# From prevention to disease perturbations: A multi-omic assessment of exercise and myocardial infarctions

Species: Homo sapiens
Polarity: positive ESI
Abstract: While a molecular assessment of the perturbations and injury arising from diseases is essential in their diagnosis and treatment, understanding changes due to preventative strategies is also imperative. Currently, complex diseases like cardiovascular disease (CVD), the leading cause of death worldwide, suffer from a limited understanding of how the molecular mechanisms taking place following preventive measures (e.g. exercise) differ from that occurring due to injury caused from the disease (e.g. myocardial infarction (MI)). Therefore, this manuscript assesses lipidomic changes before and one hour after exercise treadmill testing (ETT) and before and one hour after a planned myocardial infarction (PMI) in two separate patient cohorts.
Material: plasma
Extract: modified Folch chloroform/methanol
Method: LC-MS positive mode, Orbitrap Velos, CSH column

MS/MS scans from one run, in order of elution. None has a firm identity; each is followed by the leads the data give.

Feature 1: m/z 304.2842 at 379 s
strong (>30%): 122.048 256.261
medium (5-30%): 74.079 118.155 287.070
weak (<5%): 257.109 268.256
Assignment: Ion formula probably C17H38NO3+. This scan alone may not settle the call.

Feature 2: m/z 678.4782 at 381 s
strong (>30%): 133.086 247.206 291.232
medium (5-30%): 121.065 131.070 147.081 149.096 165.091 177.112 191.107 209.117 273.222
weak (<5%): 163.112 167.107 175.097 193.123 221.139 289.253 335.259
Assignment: [M+NH4]+ of C35H64O11; a weak lead is CCCCCCCCCc1ccc(OCCOCCOCCOCCOCCOCCOCCOCCOCCOCCO)cc1 or something close to it. Class: Phenol ethers. (p = 0.53).
Candidates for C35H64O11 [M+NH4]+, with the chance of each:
CCCCCCCCCc1ccc(OCCOCCOCCOCCOCCOCCOCCOCCOCCOCCO)cc1 34%
CC(C)CC(C)CC(C)c1ccc(OCCOCCOCCOCCOCCOCCOCCOCCOCCOCCO)cc1 6%
CCC(C)CCC(CC)c1ccc(OCCOCCOCCOCCOCCOCCOCCOCCOCCOCCO)cc1 6%
CCCCCCC(C)(C)c1ccc(OCCOCCOCCOCCOCCOCCOCCOCCOCCOCCO)cc1 4%
CC(C)CCCCCCc1ccc(OCCOCCOCCOCCOCCOCCOCCOCCOCCOCCO)cc1 3%
something else 47%
Peaks:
335.259 = C21H35O3+
291.232 = C19H31O2+
289.253 = C20H33O+
273.222 = C19H29O+
247.206 = C17H27O+
209.117 = C12H17O3+
193.123 = C12H17O2+
191.107 = C12H15O2+
177.112 = C8H17O4+
175.097 = C8H15O4+
165.091 = C10H13O2+
163.112 = C11H15O+
149.096 = C10H13O+
147.081 = C10H11O+
133.086 = C6H13O3+
131.070 = C6H11O3+
121.065 = C8H9O+

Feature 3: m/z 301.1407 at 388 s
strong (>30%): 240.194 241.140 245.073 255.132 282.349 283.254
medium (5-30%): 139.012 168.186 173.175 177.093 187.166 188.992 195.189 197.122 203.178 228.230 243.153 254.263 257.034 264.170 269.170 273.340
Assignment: Ion formula probably C16H22NaO4+. Some main peaks are unassigned, so the spectrum may be mixed.

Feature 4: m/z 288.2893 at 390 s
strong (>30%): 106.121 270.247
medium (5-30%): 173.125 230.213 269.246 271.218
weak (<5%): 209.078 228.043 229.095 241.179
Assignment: Ion formula probably C17H38NO2+. This scan alone may not settle the call. Some main peaks are unassigned, so the spectrum may be mixed.

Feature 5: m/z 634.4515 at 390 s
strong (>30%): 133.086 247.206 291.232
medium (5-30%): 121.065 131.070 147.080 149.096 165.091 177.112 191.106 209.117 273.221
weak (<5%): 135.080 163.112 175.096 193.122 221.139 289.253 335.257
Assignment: [M+NH4]+ of C33H60O10; best candidate, uncertain: Nonoxynol-9, CCCCCCCCCc1ccc(OCCOCCOCCOCCOCCOCCOCCOCCOCCO)cc1. Class: Phenol ethers. (p = 0.52).
Candidates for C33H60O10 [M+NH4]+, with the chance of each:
Nonoxynol-9, CCCCCCCCCc1ccc(OCCOCCOCCOCCOCCOCCOCCOCCOCCO)cc1 52%
CCC(C)CCC(CC)c1ccc(OCCOCCOCCOCCOCCOCCOCCOCCOCCO)cc1 7%
CCC(C)CC(C)(CC)c1ccc(OCCOCCOCCOCCOCCOCCOCCOCCOCCO)cc1 6%
CCCCCCC(C)(C)c1ccc(OCCOCCOCCOCCOCCOCCOCCOCCOCCO)cc1 5%
something else 30%
Peaks:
335.257 = C21H35O3+
291.232 = C19H31O2+
273.221 = C19H29O+
247.206 = C17H27O+
209.117 = C12H17O3+
191.106 = C12H15O2+
177.112 = C8H17O4+
165.091 = C10H13O2+
163.112 = C11H15O+
149.096 = C10H13O+
147.080 = C10H11O+
133.086 = C6H13O3+
131.070 = C6H11O3+
121.065 = C8H9O+

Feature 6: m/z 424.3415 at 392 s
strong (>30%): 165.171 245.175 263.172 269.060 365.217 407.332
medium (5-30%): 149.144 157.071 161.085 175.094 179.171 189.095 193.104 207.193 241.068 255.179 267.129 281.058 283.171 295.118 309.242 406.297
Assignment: Ion formula probably C25H46NO4+. Some main peaks are unassigned, so the spectrum may be mixed.

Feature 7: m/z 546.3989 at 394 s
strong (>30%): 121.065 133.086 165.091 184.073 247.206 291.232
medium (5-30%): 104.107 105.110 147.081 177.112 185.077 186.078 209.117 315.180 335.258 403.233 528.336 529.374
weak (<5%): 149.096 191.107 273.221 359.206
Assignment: Tentative formulas, best first: C29H56NO8+, score 0.84. Under C29H56NO8+: fragment formulas: 529.374 C29H53O8+, 403.233 C20H35O8+, 359.206 C18H31O7+, 315.180 C16H27O6+, 291.232 C19H31O2+, 273.221 C19H29O+, 247.206 C17H27O+, 209.117 C12H17O3+, 191.107 C12H15O2+, 165.091 C10H13O2+, 149.096 C10H13O+, 147.081 C10H11O+, 121.065 C8H9O+.

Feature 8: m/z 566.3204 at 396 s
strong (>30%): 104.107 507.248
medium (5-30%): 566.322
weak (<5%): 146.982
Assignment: Probably LPC 20:4, C28H50NO7P, as [M+Na]+. (p = 0.89).
Peaks:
566.322 = C28H50NNaO7P+ precursor
507.248 = C25H41NaO7P+ (loss of C3H9N)
146.982 = C2H5NaO4P+
104.107 = C5H14NO+

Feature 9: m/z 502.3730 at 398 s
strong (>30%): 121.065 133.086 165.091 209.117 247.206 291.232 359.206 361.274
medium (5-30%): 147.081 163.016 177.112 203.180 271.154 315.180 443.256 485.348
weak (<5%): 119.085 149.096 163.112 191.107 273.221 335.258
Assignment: [M+NH4]+ of C27H48O7; a weak lead is CCCCCCCCCc1ccc(OCCOCCOCCOCCOCCOCCO)cc1 or something close to it. (p = 0.51).
Candidates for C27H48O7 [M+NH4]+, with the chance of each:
CCCCCCCCCc1ccc(OCCOCCOCCOCCOCCOCCO)cc1 37%
CCCCCCC(C)(C)c1ccc(OCCOCCOCCOCCOCCOCCO)cc1 29%
CCC(C)CCC(CC)c1ccc(OCCOCCOCCOCCOCCOCCO)cc1 4%
something else 30%
Peaks:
485.348 = C27H49O7+ (loss of NH3)
359.206 = C18H31O7+ (loss of C9H21N)
315.180 = C16H27O6+ (loss of C11H25NO)
271.154 = C14H23O5+
247.206 = C17H27O+
209.117 = C12H17O3+
203.180 = C15H23+
165.091 = C10H13O2+
149.096 = C10H13O+
147.081 = C10H11O+
121.065 = C8H9O+

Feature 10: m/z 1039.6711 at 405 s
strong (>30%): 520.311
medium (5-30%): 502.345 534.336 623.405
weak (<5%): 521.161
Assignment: Ion formula probably C52H101N2O14P2+. This scan alone may not settle the call. Some main peaks are unassigned, so the spectrum may be mixed.

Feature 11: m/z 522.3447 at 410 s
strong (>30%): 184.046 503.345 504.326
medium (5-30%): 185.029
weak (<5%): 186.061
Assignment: Ion formula probably C26H51NO7P+. What was isolated is the M+2 isotope of that ion.

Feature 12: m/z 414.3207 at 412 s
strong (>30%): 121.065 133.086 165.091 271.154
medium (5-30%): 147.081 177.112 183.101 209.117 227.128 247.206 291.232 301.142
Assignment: C23H44NO5+; most likely C23H40O5 as [M+NH4]+. No structure assigned. (p = 0.97).
Candidates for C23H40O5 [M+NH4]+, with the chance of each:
CCCCCCC(C)(C)c1ccc(OCCOCCOCCOCCO)cc1 30%
something else 70%
Peaks:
271.154 = C14H23O5+ (loss of C9H21N)
227.128 = C12H19O4+ (loss of C11H25NO)
209.117 = C12H17O3+
183.101 = C10H15O3+
165.091 = C10H13O2+
147.081 = C10H11O+
121.065 = C8H9O+

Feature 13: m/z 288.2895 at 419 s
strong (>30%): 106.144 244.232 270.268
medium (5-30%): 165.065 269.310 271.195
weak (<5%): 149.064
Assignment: Ion formula probably C17H38NO2+. Some main peaks are unassigned, so the spectrum may be mixed.

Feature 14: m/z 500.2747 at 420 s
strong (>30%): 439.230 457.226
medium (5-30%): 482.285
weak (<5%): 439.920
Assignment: The ion is C23H44NNaO7P+. This scan alone may not settle the call. Some main peaks are unassigned, so the spectrum may be mixed.

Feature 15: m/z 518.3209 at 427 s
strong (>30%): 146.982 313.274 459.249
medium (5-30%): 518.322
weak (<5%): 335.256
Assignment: A weak lead: LPC 16:0, C24H50NO7P, [M+Na]+. (p = 0.64).
Peaks:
518.322 = C24H50NNaO7P+ precursor
459.249 = C21H41NaO7P+ (loss of C3H9N)
313.274 = C19H37O3+
146.982 = C2H5NaO4P+

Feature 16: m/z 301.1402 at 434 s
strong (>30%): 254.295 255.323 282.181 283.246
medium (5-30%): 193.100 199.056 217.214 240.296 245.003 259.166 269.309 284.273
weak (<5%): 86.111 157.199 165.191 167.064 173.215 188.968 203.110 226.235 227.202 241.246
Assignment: Ion formula probably C16H22NaO4+. This scan alone may not settle the call. Some main peaks are unassigned, so the spectrum may be mixed.

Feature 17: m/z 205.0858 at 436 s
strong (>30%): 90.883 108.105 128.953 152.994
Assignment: Ion formula probably C12H13O3+. This scan alone may not settle the call.

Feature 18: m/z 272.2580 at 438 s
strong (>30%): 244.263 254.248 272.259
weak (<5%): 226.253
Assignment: C16H34NO2+; most likely C16H33NO2 as [M+H]+. No structure assigned. (p = 0.84).
Peaks:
272.259 = C16H34NO2+ precursor
254.248 = C16H32NO+ (loss of H2O)
244.263 = C15H34NO+ (loss of CO)

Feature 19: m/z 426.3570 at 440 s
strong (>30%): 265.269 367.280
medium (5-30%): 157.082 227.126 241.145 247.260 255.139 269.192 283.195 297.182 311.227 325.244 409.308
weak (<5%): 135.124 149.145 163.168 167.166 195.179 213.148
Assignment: Ion formula probably C25H48NO4+. Some main peaks are unassigned, so the spectrum may be mixed.

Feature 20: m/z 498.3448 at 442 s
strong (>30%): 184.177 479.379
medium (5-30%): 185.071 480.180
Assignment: The ion is C24H51NO7P+. What was isolated is the M+2 isotope of that ion.

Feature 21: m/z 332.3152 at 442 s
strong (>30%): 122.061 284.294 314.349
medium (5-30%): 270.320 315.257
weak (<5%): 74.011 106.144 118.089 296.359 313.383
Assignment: Ion formula probably C19H42NO3+.

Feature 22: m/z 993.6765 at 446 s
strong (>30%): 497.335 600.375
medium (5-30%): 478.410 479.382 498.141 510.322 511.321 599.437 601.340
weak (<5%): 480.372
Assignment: Ion formula probably C48H101N2O14P2+. What was isolated is the M+2 isotope of that ion. (p = 0.86)
